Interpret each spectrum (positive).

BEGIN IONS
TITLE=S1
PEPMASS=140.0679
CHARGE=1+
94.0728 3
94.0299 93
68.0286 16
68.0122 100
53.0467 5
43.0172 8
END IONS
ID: Ion formula C5H11NNaO2+; adduct and structure open. A better scan would help confirm this. Much of the strong signal is not assigned to this ion. Retention 11.4 min.

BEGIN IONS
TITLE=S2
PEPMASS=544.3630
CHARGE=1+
544.3636 100 C32H50NO6+ (precursor)
412.3230 9
411.3235 13 C28H43O2+
393.3154 12 C28H41O+
377.3183 32 C28H41+
323.2391 10
257.2262 13 C19H29+
233.2260 11 C17H29+
175.1135 18
134.0453 41 C4H8NO4+
END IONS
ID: Tentative composition C32H50NO6+. Estimated probability 0.59. Retention 11.4 min.

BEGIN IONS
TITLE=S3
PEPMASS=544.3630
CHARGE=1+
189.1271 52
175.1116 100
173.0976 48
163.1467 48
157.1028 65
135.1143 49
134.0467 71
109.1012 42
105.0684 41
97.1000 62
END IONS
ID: Tentative composition C32H50NO6+. Retention 11.4 min.

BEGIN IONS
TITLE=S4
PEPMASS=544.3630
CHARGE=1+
272.8751 38
175.1100 49
137.0597 36 C8H9O2+
134.0448 40 C4H8NO4+
109.1017 48 C8H13+
107.0842 44
91.0541 72 C7H7+
83.0851 48 C6H11+
79.0547 49 C6H7+
69.0697 100 C5H9+
END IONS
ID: Tentative composition C32H50NO6+. Estimated probability 0.59. Retention 11.4 min.

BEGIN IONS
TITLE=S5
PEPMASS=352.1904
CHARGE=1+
352.1919 54 C22H26NO3+ (precursor)
280.1355 13
272.1255 8
270.1158 8
258.1117 13 C15H16NO3+ loss of C7H10
253.1069 6
230.0816 13
216.0655 100 C12H10NO3+
201.1289 14
200.0711 10 C12H10NO2+
END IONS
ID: Tentative composition C22H26NO3+. A better scan would help confirm this. Estimated probability 0.84. Retention 11.4 min.

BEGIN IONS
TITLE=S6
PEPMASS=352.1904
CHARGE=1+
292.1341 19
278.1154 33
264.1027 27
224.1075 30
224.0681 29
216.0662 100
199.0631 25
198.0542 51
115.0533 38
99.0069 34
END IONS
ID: Tentative composition C22H26NO3+. A better scan would help confirm this. Retention 11.4 min.

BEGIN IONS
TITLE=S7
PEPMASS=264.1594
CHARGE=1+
154.0509 46
148.0404 25
140.0343 100 C6H6NO3+
136.0390 32 C7H6NO2+
123.0308 47 C6H5NO2+•
95.0850 22 C7H11+
95.0369 27 C5H5NO+•
80.0510 20
55.0539 42 C4H7+
43.0177 21 C2H3O+
END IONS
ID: Likely formula C15H21NO3 ([M+H]+, ion C15H22NO3+). Likely class: Pyridines and derivatives. Estimated probability 0.77. Retention 11.4 min.
Possible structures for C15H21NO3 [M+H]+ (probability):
  Pyridoxatin, C=CC1CC(C)CC(C)C1c1c(O)ccn(O)c1=O 38%
  CC1CCCC(CCn2cc(C(=O)O)ccc2=O)C1 3%
  not listed 59%

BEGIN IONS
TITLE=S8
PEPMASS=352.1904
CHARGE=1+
352.1906 100 C22H26NO3+ (precursor)
296.1260 15
280.1333 9 C18H18NO2+ loss of C4H8O
244.0959 8 C14H14NO3+
242.0821 11
230.0818 14
216.0656 65 C12H10NO3+
204.0668 7
90.9755 7
67.0524 6
END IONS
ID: Ion formula C22H26NO3+; adduct and structure open. A better scan would help confirm this. Estimated probability 0.95. Retention 11.5 min.

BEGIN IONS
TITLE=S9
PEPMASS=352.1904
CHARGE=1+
252.1026 21
226.0830 24
224.0696 33 C14H10NO2+
216.0651 82 C12H10NO3+
214.0855 20 C13H12NO2+
212.0697 30 C13H10NO2+
199.0634 100
198.0523 26
171.0678 32 C11H9NO+•
81.0696 28 C6H9+
END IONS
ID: Tentative composition C22H26NO3+. Estimated probability 0.81. Retention 11.5 min.

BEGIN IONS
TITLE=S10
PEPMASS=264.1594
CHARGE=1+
163.0621 32 C9H9NO2+•
140.0340 61 C6H6NO3+
136.0394 100 C7H6NO2+
123.0303 40 C6H5NO2+•
104.0488 46 C7H6N+
95.0362 41 C5H5NO+•
68.9958 39
55.0540 86 C4H7+
55.0179 43 C3H3O+
41.0378 35 C3H5+
END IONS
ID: Likely formula C15H21NO3 ([M+H]+, ion C15H22NO3+). Estimated probability 0.89. Retention 11.5 min.
Possible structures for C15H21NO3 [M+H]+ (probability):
  Pyridoxatin, C=CC1CC(C)CC(C)C1c1c(O)ccn(O)c1=O 48%
  C=C(C)C1CCC(C)CC1c1c(O)ccn(O)c1=O 6%
  CC1CCC2C(C1)c1c(ccn(O)c1=O)OC2(C)C 6%
  not listed 40%

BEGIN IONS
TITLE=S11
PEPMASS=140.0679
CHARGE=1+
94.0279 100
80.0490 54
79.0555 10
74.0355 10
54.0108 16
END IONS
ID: Ion formula C5H11NNaO2+; adduct and structure open. A better scan would help confirm this. Much of the strong signal is not assigned to this ion. Retention 11.6 min.

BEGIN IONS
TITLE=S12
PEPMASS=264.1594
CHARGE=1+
148.0378 23
140.0329 33 C6H6NO3+
136.0374 18
123.0308 48 C6H5NO2+•
104.0527 15
99.0060 15
95.0357 35 C5H5NO+•
81.0683 15
55.0540 100 C4H7+
55.0163 36
END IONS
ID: Likely formula C15H21NO3 ([M+H]+, ion C15H22NO3+). A better scan would help confirm this. Estimated probability 0.91. Retention 11.6 min.
Possible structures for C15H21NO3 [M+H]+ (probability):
  Pyridoxatin, C=CC1CC(C)CC(C)C1c1c(O)ccn(O)c1=O 35%
  CC1CCC2C(C1)c1c(ccn(O)c1=O)OC2(C)C 10%
  C=C(C)C1CCC(C)CC1c1c(O)ccn(O)c1=O 7%
  CC1CC(C)C2c3c(ccn(O)c3=O)OC(C)C2C1 (in silico) 4%
  not listed 44%

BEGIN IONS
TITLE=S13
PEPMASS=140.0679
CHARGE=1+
82.0615 14 C3H9NNa+ loss of C2H2O2
80.9789 5
44.0192 10
44.0122 25 CH2NO+ loss of C4H9NaO
43.0168 87 C2H3O+ loss of C3H8NNaO
42.0668 4
42.0339 100 C2H4N+ loss of C3H7NaO2
END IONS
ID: Likely formula C5H11NO2 ([M+Na]+, ion C5H11NNaO2+). A better scan would help confirm this. Estimated probability 0.80. Retention 11.6 min.

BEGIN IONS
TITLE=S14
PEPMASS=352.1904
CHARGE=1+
226.0847 35
225.0775 26 C14H11NO2+•
224.1047 18
216.0659 100 C12H10NO3+
212.0695 53 C13H10NO2+
199.0610 25
198.0547 54 C12H8NO2+
171.0666 18 C11H9NO+•
99.0061 19
79.0546 18 C6H7+
END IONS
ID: Tentative composition C22H26NO3+. Estimated probability 0.81. Retention 11.6 min.

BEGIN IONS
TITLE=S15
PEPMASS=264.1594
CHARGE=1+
140.0332 41 C6H6NO3+
136.0398 100 C7H6NO2+
108.0440 17 C6H6NO+
95.0364 59 C5H5NO+•
91.0542 15 C7H7+
69.0707 28
67.0178 15 C4H3O+
58.0721 17
55.0172 29 C3H3O+
44.0122 16 CH2NO+
END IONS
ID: Likely formula C15H21NO3 ([M+H]+, ion C15H22NO3+). Estimated probability 0.77. Retention 11.6 min.

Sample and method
Organism or sample type: Aspergillus section Flavi
Mass spectrometer: Agilent Quadrupole Time-of-Flight LC/MS
Time: 7 days
Extract: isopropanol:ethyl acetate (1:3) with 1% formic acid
Medium: Czapek yeast agar (CYA)
Material: agar culture plugs
Project: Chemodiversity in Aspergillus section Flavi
